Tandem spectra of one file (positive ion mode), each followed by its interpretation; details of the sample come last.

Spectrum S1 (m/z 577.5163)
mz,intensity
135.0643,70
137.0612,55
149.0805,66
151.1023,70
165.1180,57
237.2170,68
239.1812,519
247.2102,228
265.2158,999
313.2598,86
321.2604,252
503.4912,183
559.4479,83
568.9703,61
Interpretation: The ion is C37H69O4+. Observed at 61.8 min.

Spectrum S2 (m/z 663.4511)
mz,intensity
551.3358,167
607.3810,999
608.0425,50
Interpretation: Ion formula probably C42H64O4P+. Some main peaks are unassigned, so the spectrum may be mixed. Observed at 61.6 min.

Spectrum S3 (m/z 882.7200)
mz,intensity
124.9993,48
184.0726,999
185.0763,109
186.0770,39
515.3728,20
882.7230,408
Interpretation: Probably PC O-44:4, C52H98NO7P, as [M+H]+. What was isolated is the M+2 isotope of that ion. Estimated probability 0.77. Observed at 61.1 min.

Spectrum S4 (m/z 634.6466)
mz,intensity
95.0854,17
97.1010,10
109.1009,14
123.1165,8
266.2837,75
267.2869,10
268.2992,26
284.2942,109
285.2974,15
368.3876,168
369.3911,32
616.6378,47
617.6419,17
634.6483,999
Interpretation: Tentatively the lipid Cer 42:0;O2 (C42H85NO3, [M+H-H2O]+). Estimated probability 0.59. Observed at 61.8 min.
Peaks: 634.6483 precursor; 616.6378 C42H82NO+ loss of H2O; 368.3876 C24H50NO+; 284.2942 C18H38NO+; 268.2992 C18H38N+; 266.2837 C18H36N+; 123.1165 C9H15+; 109.1009 C8H13+; 97.1010 C7H13+; 95.0854 C7H11+

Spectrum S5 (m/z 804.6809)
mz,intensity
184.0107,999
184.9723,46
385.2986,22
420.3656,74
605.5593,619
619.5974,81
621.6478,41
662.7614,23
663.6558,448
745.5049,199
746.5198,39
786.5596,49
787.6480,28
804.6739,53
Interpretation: Ion formula probably C46H95NO7P+. A better scan would help confirm this. Some main peaks are unassigned, so the spectrum may be mixed. Observed at 61.5 min.

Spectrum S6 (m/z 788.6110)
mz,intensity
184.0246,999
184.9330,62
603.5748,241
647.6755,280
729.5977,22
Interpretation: Ion formula probably C44H87NO8P+. A better scan would help confirm this. Observed at 60.9 min.

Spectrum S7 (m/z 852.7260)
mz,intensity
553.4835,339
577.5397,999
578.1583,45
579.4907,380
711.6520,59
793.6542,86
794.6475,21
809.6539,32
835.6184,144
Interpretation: Ion formula probably C51H98NO8+. A better scan would help confirm this. Estimated probability 0.90. Observed at 61.7 min.
Peaks: 793.6542 C48H89O8+ loss of C3H9N

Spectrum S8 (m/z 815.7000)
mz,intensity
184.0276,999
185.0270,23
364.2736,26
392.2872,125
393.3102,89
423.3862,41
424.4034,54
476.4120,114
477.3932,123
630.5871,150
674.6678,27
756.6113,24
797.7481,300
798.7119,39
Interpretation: Tentatively the lipid SM 42:1;O2 (C47H95N2O6P, [M+H]+). A better scan would help confirm this. Estimated probability 0.62. Observed at 62.3 min.
Peaks: 184.0276 C8H9O3P+•

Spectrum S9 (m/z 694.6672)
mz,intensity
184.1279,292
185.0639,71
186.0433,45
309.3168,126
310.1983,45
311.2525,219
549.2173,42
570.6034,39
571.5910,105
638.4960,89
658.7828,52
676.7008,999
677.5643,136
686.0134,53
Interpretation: Ion formula probably C44H88NO4+. Another ion of the same compound would help confirm this. Some main peaks are unassigned, so the spectrum may be mixed. Observed at 62.0 min.

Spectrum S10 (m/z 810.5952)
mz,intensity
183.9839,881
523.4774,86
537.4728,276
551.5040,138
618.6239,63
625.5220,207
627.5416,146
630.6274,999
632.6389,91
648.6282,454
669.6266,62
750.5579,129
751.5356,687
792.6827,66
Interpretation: Tentatively the lipid PC 38:4 (C46H84NO8P, [M+H]+). A better scan would help confirm this. Estimated probability 0.69. Observed at 62.1 min.
Peaks: 648.6282 C42H82NO3+; 625.5220 C44H67NO+•; 551.5040 C38H65NO+•

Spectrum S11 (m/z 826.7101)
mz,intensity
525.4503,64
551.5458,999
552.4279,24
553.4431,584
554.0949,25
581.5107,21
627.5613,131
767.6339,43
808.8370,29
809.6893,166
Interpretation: The ion is C49H96NO8+. A better scan would help confirm this. Observed at 61.9 min.

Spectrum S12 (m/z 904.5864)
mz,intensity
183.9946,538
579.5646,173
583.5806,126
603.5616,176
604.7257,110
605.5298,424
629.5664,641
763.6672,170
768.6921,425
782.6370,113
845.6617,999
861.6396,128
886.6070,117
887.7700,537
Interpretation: Ion formula probably C47H87NO13P+. Some main peaks are unassigned, so the spectrum may be mixed. Observed at 62.0 min.

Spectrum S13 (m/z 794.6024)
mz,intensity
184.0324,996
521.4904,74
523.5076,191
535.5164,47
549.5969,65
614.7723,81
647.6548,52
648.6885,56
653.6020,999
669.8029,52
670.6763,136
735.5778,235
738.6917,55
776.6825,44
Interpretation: Tentatively the lipid PC 38:3 (C46H86NO8P, [M+H-H2O]+). Observed at 61.4 min.

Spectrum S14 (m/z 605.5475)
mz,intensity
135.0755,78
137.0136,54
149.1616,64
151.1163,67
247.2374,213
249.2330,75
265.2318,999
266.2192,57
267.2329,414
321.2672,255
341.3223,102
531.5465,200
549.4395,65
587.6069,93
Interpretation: Ion formula probably C39H73O4+. A better scan would help confirm this. Observed at 61.3 min.

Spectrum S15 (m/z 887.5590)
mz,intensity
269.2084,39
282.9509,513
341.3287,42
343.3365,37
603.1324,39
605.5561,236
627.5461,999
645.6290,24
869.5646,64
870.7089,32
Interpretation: Tentatively the lipid PI 38:4 (C47H83O13P, [M+H]+). A better scan would help confirm this. Estimated probability 0.67. Observed at 61.4 min.

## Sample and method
Source: Homo sapiens
Mass spectrometer: LTQ Orbitrap Velos
Study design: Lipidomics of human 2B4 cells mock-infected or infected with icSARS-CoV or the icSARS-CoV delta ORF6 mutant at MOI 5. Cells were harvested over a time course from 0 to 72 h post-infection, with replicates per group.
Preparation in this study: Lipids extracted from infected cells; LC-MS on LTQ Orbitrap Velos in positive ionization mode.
Run details: treatment: mock infection; time: 24 h post-infection; material: cells; method: lipidomics, positive ionization, LTQ Orbitrap Velos; dose: MOI 5; strain: 2B4
Project: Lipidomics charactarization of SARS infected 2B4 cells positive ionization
